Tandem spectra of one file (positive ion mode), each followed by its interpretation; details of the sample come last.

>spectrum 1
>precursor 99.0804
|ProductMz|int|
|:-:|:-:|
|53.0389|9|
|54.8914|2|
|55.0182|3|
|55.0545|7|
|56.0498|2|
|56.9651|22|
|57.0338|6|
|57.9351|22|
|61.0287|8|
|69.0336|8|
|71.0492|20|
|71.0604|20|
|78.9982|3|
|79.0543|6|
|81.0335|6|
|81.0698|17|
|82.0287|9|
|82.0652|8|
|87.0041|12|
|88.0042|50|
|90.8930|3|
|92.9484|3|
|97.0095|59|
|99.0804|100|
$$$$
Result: C6H11O+; most likely C6H10O as [M+H]+. No structure assigned. Observed at 509 s.

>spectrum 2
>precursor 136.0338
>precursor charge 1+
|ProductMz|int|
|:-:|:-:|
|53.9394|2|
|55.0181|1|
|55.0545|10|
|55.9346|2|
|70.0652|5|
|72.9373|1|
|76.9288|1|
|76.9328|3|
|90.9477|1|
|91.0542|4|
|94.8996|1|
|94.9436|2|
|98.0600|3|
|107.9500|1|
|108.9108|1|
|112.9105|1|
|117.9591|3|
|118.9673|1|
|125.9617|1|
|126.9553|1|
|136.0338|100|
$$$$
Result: Small ions: 91.0542 C7H7+. Often a marker: 91.0542 (benzyl or tropylium); isomers are possible. No confident formula. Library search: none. Observed at 511 s.

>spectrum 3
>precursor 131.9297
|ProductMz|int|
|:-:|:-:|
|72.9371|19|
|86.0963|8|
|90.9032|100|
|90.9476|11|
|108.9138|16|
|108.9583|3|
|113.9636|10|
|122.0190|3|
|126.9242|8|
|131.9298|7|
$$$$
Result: Likely inorganic or metal-containing ion. Observed at 507 s.

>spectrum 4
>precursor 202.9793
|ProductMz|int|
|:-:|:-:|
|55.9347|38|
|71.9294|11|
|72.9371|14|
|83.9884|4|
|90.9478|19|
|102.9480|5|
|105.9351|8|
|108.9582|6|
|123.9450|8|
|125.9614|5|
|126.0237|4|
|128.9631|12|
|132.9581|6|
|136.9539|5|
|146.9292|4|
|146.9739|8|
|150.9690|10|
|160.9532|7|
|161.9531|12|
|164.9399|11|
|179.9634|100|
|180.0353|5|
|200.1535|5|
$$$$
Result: Likely inorganic or metal-containing ion. Observed at 508 s.

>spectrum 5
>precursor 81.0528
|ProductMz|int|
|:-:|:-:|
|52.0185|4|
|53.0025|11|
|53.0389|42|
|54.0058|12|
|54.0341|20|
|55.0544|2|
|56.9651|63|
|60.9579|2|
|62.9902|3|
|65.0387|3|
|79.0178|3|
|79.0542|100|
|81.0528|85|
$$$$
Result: No confident formula. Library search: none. Observed at 511 s.

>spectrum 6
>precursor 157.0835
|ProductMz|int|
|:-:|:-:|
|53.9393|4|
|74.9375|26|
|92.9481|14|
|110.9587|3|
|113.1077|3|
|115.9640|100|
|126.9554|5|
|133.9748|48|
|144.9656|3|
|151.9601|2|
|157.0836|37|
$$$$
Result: Ion formula probably C6H14NaO3+. Another ion of the same compound would help confirm this. Much of the strong signal is not assigned to this ion. Observed at 506 s.

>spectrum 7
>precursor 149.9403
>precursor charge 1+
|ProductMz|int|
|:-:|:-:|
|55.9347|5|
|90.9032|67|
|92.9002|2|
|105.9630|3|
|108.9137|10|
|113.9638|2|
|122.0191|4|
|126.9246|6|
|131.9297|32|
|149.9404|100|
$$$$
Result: Likely inorganic or metal-containing ion. Observed at 507 s.

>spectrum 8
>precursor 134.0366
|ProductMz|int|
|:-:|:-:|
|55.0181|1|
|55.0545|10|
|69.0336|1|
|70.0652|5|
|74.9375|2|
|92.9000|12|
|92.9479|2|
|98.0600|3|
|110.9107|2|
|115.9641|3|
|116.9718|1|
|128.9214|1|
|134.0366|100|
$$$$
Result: Ion formula probably C6H9KN+. Another ion of the same compound would help confirm this. Observed at 510 s.

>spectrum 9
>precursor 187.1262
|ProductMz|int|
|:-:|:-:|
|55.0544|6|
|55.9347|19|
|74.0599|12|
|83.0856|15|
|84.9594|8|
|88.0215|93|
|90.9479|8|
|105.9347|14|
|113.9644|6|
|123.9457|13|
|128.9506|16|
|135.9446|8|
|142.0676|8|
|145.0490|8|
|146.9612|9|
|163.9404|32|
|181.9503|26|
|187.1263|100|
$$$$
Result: Composition C9H19N2S+; not identified further. This scan alone may not settle the call. Observed at 506 s.

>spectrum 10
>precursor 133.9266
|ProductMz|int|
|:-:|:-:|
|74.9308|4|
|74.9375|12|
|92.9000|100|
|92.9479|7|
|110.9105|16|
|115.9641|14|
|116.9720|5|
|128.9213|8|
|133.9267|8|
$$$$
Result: Likely inorganic or metal-containing ion. Observed at 508 s.

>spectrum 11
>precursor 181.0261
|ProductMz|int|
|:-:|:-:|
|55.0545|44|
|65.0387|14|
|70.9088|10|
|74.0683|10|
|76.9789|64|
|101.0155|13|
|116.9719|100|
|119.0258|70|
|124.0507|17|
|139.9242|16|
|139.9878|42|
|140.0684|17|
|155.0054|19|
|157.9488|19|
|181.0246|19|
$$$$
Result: Small ions: 55.0545 C4H7+. No confident formula. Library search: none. Observed at 509 s.

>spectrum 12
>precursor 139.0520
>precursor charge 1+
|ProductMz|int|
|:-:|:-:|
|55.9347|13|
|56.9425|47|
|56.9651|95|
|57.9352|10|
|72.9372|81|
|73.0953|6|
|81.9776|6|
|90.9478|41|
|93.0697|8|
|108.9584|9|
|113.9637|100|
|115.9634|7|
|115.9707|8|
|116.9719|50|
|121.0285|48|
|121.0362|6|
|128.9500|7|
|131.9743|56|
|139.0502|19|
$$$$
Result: Likely inorganic or metal-containing ion. Observed at 509 s.

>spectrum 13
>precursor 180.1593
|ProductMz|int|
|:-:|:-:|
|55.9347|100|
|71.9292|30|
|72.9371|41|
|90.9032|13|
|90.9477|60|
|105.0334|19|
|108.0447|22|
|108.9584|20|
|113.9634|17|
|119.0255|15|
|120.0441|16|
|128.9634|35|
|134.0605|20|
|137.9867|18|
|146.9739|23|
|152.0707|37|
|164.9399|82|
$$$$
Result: No confident formula. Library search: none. Observed at 507 s.

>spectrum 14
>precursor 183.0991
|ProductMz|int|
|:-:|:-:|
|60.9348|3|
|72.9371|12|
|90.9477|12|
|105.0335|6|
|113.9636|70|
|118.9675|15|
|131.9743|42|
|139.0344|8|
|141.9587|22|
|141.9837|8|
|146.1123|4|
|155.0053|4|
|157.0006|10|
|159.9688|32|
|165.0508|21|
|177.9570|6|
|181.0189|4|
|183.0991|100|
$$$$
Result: Likely inorganic or metal-containing ion. Observed at 508 s.

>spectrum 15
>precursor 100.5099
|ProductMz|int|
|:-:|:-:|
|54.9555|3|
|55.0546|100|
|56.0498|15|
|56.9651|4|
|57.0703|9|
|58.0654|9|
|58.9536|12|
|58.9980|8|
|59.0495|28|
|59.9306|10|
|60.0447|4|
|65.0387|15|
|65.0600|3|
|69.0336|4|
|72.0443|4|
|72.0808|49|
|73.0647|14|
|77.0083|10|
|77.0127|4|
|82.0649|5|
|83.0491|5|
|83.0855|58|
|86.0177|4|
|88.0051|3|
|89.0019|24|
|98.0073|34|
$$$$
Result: No confident formula. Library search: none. Observed at 509 s.

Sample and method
Organism: Homo sapiens
Sample metadata: material: serum (reference material SRM 971); method: LC-MS/MS positive, data-dependent MS2 setting IE1
Project: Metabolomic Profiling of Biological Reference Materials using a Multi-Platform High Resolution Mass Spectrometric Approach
